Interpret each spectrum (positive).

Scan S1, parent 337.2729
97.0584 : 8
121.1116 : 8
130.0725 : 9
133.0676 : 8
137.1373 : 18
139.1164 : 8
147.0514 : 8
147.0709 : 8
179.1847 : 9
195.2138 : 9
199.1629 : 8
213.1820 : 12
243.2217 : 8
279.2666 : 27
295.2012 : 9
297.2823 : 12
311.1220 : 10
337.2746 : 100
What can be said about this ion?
The ion is C21H37O3+. A better scan would help confirm this. It comes off at 399 s.

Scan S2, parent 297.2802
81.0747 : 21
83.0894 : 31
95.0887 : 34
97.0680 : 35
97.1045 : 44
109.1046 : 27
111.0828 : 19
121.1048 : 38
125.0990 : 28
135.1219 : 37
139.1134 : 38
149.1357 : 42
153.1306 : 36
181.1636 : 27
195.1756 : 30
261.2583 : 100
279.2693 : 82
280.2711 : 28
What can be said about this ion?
The ion is C19H37O2+. A better scan would help confirm this. Some main peaks are unassigned, so the spectrum may be mixed. It comes off at 400 s.

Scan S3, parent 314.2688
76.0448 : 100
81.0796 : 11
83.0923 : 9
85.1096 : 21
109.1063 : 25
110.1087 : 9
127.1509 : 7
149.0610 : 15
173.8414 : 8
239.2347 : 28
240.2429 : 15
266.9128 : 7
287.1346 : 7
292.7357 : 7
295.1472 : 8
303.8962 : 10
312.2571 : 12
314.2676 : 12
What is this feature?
Ion formula probably C18H36NO3+. Some main peaks are unassigned, so the spectrum may be mixed. It comes off at 400 s.

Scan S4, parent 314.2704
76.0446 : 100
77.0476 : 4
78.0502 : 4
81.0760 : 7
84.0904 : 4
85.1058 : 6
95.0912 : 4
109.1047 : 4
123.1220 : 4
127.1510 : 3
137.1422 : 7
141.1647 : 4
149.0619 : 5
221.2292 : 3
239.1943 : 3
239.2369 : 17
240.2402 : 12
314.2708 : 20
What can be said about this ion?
The ion is C18H36NO3+. Some main peaks are unassigned, so the spectrum may be mixed. It comes off at 400 s.

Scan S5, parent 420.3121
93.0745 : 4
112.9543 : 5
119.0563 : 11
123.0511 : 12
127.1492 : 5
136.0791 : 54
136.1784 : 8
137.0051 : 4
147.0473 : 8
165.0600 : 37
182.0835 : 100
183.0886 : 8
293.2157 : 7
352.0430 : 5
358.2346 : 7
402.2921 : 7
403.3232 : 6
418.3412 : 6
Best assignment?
The ion is C25H42NO4+. Some main peaks are unassigned, so the spectrum may be mixed. It comes off at 401 s.

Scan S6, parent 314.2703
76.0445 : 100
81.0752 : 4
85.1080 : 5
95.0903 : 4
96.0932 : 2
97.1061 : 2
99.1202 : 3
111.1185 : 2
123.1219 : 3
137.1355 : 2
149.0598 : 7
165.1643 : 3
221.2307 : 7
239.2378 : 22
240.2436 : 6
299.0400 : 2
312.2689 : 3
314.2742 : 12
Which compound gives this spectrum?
The ion is C18H36NO3+. Some main peaks are unassigned, so the spectrum may be mixed. It comes off at 402 s.

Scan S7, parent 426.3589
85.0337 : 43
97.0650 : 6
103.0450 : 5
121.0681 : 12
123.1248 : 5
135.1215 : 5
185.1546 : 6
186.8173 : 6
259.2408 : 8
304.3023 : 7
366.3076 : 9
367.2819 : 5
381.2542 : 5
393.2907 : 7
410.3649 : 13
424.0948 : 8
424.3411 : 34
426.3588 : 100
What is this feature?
The ion is C25H48NO4+. A better scan would help confirm this. It comes off at 403 s.

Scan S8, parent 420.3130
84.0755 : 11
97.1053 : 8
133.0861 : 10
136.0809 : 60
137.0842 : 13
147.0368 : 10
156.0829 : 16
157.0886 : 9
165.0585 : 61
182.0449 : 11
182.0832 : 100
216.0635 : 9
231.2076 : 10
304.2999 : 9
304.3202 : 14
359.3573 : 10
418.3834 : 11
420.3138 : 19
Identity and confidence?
The ion is C25H42NO4+. Some main peaks are unassigned, so the spectrum may be mixed. It comes off at 403 s.

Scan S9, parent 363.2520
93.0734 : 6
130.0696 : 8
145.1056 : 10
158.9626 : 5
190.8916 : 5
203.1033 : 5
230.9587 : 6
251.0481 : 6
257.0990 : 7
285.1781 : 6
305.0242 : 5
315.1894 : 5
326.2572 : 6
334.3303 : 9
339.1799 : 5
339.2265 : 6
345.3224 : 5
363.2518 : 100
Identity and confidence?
Ion formula probably C20H36NaO4+. Another ion of the same compound would help confirm this. It comes off at 406 s.

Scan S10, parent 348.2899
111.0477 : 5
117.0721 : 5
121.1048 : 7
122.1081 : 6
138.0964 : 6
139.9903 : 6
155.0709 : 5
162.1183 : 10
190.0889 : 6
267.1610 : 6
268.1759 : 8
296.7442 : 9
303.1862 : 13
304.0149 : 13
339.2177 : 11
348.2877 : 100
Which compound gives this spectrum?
Ion formula probably C22H38NO2+. A better scan would help confirm this. It comes off at 406 s.

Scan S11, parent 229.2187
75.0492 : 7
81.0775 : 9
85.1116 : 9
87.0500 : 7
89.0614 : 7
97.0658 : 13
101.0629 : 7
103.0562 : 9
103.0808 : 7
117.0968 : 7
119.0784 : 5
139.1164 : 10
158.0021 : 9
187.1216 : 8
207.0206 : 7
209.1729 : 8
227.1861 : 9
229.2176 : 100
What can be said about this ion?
The ion is C14H29O2+. A better scan would help confirm this. It comes off at 407 s.

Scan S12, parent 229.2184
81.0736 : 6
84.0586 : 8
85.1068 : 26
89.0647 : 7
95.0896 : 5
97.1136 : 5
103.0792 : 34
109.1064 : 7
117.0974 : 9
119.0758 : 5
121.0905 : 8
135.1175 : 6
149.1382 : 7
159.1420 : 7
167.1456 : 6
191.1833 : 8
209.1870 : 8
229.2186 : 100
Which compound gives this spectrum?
The ion is C14H29O2+. A better scan would help confirm this. It comes off at 408 s.

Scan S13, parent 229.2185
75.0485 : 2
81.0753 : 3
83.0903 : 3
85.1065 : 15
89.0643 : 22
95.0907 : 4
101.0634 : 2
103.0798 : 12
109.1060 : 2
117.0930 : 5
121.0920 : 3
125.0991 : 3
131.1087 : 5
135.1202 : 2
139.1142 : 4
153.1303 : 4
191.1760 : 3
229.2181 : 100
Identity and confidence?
Ion formula probably C14H29O2+. A better scan would help confirm this. It comes off at 409 s.

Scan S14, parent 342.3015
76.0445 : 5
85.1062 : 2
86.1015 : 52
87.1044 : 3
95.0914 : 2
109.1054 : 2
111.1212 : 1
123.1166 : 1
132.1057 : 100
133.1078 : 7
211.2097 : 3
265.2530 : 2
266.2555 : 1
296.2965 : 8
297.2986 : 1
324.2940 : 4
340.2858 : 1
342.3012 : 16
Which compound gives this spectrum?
The ion is C20H40NO3+. A better scan would help confirm this. Some main peaks are unassigned, so the spectrum may be mixed. It comes off at 410 s.

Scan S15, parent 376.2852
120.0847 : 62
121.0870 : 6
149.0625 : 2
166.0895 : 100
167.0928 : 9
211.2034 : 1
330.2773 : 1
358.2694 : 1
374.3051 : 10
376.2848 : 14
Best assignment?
The ion is C23H38NO3+. A better scan would help confirm this. Some main peaks are unassigned, so the spectrum may be mixed. It comes off at 411 s.

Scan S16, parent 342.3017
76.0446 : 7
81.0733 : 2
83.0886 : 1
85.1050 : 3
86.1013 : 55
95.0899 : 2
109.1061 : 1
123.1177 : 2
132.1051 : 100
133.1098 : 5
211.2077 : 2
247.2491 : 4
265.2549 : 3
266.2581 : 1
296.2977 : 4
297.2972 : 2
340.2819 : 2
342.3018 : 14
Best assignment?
The ion is C20H40NO3+. A better scan would help confirm this. Some main peaks are unassigned, so the spectrum may be mixed. It comes off at 411 s.

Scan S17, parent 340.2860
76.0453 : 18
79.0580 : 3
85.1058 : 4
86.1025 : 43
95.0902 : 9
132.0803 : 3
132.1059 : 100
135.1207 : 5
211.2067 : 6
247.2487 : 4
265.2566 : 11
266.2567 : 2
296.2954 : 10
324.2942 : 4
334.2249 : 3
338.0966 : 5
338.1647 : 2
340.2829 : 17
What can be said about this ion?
Ion formula probably C20H38NO3+. Some main peaks are unassigned, so the spectrum may be mixed. It comes off at 412 s.

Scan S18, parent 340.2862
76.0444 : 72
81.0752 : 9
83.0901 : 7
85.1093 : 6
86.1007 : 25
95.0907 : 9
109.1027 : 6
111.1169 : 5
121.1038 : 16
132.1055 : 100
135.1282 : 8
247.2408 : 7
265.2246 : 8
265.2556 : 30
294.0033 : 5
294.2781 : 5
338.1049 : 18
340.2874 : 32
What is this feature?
The ion is C20H38NO3+. Some main peaks are unassigned, so the spectrum may be mixed. It comes off at 413 s.

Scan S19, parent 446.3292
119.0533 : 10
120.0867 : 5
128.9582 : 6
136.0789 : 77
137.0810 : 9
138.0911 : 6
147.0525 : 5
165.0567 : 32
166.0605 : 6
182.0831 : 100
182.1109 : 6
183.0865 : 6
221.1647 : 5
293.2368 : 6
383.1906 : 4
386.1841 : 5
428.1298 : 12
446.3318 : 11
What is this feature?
The ion is C27H44NO4+. A better scan would help confirm this. Some main peaks are unassigned, so the spectrum may be mixed. It comes off at 414 s.

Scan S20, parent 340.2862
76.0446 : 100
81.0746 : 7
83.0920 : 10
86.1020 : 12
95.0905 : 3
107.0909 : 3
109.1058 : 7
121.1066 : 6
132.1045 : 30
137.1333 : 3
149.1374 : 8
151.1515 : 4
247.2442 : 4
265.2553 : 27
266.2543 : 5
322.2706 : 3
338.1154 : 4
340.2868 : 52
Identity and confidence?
The ion is C20H38NO3+. Some main peaks are unassigned, so the spectrum may be mixed. It comes off at 415 s.

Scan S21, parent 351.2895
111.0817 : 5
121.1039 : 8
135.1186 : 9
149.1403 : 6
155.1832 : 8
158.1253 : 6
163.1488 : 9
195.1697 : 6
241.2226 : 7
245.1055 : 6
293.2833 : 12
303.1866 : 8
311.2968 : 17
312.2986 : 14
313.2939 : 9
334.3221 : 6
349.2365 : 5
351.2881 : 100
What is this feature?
Ion formula probably C22H39O3+. It comes off at 417 s.

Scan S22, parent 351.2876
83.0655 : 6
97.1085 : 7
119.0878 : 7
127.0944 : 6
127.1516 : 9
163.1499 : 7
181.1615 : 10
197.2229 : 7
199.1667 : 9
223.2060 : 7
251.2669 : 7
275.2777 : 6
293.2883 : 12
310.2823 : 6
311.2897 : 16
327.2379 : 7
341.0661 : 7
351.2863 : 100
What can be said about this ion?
Ion formula probably C22H39O3+. A better scan would help confirm this. It comes off at 418 s.

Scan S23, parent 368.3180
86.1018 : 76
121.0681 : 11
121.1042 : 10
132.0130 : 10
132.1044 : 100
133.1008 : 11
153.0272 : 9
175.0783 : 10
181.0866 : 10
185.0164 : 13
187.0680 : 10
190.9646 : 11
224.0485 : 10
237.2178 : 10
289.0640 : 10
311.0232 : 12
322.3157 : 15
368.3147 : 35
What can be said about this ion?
Ion formula probably C22H42NO3+. Some main peaks are unassigned, so the spectrum may be mixed. It comes off at 419 s.

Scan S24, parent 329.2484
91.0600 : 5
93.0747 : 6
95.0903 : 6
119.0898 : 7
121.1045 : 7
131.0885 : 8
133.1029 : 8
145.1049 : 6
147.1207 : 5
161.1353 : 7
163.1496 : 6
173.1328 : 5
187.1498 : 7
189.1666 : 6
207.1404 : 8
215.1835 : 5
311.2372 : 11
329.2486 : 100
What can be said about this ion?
The ion is C22H33O2+. A better scan would help confirm this. It comes off at 420 s.

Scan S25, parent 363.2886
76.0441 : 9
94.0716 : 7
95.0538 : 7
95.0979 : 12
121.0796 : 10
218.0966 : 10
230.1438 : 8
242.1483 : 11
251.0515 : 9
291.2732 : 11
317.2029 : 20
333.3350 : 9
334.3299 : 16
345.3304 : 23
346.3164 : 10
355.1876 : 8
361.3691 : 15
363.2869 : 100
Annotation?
The ion is C23H39O3+. Another ion of the same compound would help confirm this. It comes off at 423 s.

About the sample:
Species: Homo sapiens
MS platform: impact
Time: day 18
Method: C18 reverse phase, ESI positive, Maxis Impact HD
Clinical group: healthy
Material: feces
Extract: ethanol-water (9:1)
Project: Malawi Legume Study
MassIVE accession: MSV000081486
